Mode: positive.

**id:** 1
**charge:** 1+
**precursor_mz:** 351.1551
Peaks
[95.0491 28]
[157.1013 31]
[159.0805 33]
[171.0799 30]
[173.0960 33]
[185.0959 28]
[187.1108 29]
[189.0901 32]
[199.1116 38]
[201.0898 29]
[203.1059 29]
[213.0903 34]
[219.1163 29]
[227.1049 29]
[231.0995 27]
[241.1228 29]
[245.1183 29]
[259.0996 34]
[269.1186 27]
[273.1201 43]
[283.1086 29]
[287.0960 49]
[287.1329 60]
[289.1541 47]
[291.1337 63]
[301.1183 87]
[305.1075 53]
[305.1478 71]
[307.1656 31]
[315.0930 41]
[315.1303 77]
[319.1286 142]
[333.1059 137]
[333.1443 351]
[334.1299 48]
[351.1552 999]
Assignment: Tentative composition C17H23N2O6+. Eluted at 3.2 min.
Peaks:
95.0491: C6H7O+
157.1013: C12H13+
159.0805: C11H11O+
171.0799: C12H11O+
173.0960: C12H13O+
185.0959: C13H13O+
189.0901: C12H13O2+
199.1116: C14H15O+
203.1059: C13H15O2+
213.0903: C14H13O2+
241.1228: C16H17O2+
273.1201: C12H19NO6+•
283.1086: C16H15N2O3+ loss of CH8O3
289.1541: C16H21N2O3+ loss of CH2O3
291.1337: C15H19N2O4+ loss of C2H4O2
301.1183: C16H17N2O4+ loss of CH6O2
307.1656: C16H23N2O4+ loss of CO2
319.1286: C16H19N2O5+ loss of CH4O
333.1443: C17H21N2O5+ loss of H2O
351.1552: precursor

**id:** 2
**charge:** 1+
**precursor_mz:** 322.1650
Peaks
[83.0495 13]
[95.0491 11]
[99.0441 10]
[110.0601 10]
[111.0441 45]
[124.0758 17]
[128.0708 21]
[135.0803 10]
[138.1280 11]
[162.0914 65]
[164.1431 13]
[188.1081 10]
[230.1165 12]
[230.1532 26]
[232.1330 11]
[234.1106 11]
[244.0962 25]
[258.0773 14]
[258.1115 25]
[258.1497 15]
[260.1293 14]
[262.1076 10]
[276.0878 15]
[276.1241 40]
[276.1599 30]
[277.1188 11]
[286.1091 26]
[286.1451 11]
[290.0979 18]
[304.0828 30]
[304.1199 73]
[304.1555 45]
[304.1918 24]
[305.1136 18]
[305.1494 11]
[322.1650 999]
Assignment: C17H24NO5+; most likely C17H23NO5 as [M+H]+. No structure assigned. Eluted at 3.2 min.
Peaks:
83.0495: C5H7O+
95.0491: C6H7O+
99.0441: C5H7O2+
110.0601: C6H8NO+
111.0441: C6H7O2+
124.0758: C7H10NO+
128.0708: C6H10NO2+
135.0803: C9H11O+
138.1280: C9H16N+
162.0914: C10H12NO+
164.1431: C11H18N+
230.1532: C15H20NO+ loss of C2H4O4
232.1330: C14H18NO2+ loss of C3H6O3
244.0962: C14H14NO3+ loss of C3H10O2
258.1497: C16H20NO2+ loss of CH2O2 + H2O
262.1076: C14H16NO4+ loss of C3H8O
276.1241: C15H18NO4+ loss of C2H6O
276.1599: C16H22NO3+ loss of CH2O2
304.1555: C17H22NO4+ loss of H2O
322.1650: precursor

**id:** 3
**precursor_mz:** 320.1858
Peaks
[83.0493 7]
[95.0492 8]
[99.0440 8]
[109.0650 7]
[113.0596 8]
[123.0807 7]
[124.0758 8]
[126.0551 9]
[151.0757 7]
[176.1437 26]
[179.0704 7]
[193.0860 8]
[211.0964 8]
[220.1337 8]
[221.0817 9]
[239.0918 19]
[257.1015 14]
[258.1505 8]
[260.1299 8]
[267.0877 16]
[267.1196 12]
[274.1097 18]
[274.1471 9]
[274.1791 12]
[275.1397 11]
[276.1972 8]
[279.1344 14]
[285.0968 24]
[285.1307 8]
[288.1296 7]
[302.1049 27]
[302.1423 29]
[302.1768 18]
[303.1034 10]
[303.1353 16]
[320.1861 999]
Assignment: Tentative composition C18H26NO4+. This scan alone may not settle the call. Eluted at 3.2 min.

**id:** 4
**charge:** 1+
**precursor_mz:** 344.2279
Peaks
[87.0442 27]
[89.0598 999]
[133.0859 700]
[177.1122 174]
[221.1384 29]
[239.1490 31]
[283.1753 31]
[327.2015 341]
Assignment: Tentatively heptaethylene glycol, OCCOCCOCCOCCOCCOCCOCCO (C14H30O8, [M+NH4]+). Eluted at 3.3 min.
Peaks:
89.0598: C4H9O2+
133.0859: C6H13O3+
177.1122: C8H17O4+
327.2015: C14H31O8+ loss of NH3
Candidates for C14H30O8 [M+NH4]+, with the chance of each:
heptaethylene glycol, OCCOCCOCCOCCOCCOCCOCCO 0.56
none of these 0.44

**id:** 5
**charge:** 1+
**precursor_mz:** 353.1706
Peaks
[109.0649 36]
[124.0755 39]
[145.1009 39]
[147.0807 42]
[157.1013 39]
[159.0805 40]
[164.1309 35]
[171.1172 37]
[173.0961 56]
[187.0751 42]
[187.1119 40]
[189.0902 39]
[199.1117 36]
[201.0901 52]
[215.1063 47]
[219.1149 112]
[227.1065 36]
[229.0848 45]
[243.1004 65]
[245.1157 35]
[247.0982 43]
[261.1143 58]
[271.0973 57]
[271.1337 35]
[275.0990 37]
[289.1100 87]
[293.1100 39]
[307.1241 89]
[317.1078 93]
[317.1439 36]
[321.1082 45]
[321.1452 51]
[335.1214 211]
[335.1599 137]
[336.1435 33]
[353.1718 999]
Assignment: Tentative composition C17H25N2O6+. This ion alone may not settle the call. Eluted at 3.3 min.
Peaks:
109.0649: C7H9O+
124.0755: C7H10NO+
145.1009: C11H13+
147.0807: C10H11O+
157.1013: C12H13+
159.0805: C11H11O+
164.1309: C10H16N2+•
171.1172: C13H15+
173.0961: C12H13O+
187.0751: C12H11O2+
187.1119: C13H15O+
189.0902: C12H13O2+
199.1117: C14H15O+
201.0901: C13H13O2+
215.1063: C14H15O2+
227.1065: C15H15O2+
271.0973: C16H15O4+ loss of CH10N2O2
321.1452: C16H21N2O5+ loss of CH4O
335.1599: C17H23N2O5+ loss of H2O
336.1435: C17H22NO6+ loss of NH3
353.1718: precursor

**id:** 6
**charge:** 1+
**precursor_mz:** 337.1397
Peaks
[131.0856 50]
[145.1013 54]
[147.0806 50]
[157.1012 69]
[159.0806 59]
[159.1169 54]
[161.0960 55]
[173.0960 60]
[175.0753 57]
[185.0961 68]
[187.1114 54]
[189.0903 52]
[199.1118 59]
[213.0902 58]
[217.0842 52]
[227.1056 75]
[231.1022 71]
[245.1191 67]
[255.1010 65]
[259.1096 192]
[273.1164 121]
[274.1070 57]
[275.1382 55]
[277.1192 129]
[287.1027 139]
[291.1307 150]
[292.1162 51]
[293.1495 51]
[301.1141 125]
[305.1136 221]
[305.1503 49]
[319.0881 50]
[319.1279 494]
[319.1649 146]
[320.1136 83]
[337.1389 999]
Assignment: Tentative composition C16H21N2O6+. Eluted at 3.3 min.
Peaks:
131.0856: C10H11+
145.1013: C11H13+
147.0806: C10H11O+
157.1012: C12H13+
159.0806: C11H11O+
159.1169: C12H15+
161.0960: C11H13O+
173.0960: C12H13O+
175.0753: C11H11O2+
185.0961: C13H13O+
187.1114: C13H15O+
189.0903: C12H13O2+
199.1118: C14H15O+
213.0902: C14H13O2+
231.1022: C14H15O3+
274.1070: C15H16NO4+ loss of CH5NO2
275.1382: C15H19N2O3+ loss of CH2O3
277.1192: C14H17N2O4+ loss of C2H4O2
287.1027: C15H15N2O4+ loss of CH6O2
293.1495: C15H21N2O4+ loss of CO2
305.1136: C15H17N2O5+ loss of CH4O
319.1279: C16H19N2O5+ loss of H2O
320.1136: C16H18NO6+ loss of NH3
337.1389: precursor

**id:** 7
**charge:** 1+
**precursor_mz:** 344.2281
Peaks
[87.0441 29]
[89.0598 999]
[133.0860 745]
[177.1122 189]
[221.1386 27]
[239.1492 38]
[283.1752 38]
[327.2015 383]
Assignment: Tentatively heptaethylene glycol, OCCOCCOCCOCCOCCOCCOCCO (C14H30O8, [M+NH4]+). Eluted at 3.4 min.
Peaks:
89.0598: C4H9O2+
133.0860: C6H13O3+
177.1122: C8H17O4+
327.2015: C14H31O8+ loss of NH3
Candidates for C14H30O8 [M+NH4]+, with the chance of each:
heptaethylene glycol, OCCOCCOCCOCCOCCOCCOCCO 0.56
none of these 0.44

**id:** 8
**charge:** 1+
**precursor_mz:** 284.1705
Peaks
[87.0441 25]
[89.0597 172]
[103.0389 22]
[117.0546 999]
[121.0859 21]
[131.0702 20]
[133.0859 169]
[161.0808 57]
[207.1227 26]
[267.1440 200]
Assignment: Tentatively COC(=O)COCCOCCOCCOCCO (C11H22O7, [M+NH4]+). Eluted at 3.4 min.
Peaks:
89.0597: C4H9O2+
117.0546: C5H9O3+
133.0859: C6H13O3+
267.1440: C11H23O7+ loss of NH3
Candidates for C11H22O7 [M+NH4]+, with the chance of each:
COC(=O)COCCOCCOCCOCCO 0.69
none of these 0.31

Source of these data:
Source given for the study: environmental samples
Acquired on: Q Exactive
Material: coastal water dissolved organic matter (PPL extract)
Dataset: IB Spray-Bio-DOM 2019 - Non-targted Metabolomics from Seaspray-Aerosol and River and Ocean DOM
